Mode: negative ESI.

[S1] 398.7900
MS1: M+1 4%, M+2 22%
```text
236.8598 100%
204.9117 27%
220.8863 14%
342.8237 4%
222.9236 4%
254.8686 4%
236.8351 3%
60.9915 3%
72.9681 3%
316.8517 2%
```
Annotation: Likely inorganic or metal-containing ion. Estimated probability 0.80. Eluted at 19.7 min. CE 35.

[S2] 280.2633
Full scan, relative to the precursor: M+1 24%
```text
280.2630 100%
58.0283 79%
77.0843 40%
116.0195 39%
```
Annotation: Ion formula probably C18H34NO-. Eluted at 19.7 min. CE 35.

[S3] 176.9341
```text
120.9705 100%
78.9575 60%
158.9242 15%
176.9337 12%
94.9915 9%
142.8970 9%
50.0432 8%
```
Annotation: Likely inorganic or metal-containing ion. Estimated probability 0.80. Eluted at 19.8 min. CE 35.

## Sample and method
Organism: Mus musculus
Instrument: Thermo Q Exactive Orbitrap
Treatment: 13C-glucose infusion of dam for 3 hours
Time: embryonic day 12
Material: fetal heart
Genotype: Akita diabetic dam
Health: diabetic pregnancy (hyperglycemic)
Data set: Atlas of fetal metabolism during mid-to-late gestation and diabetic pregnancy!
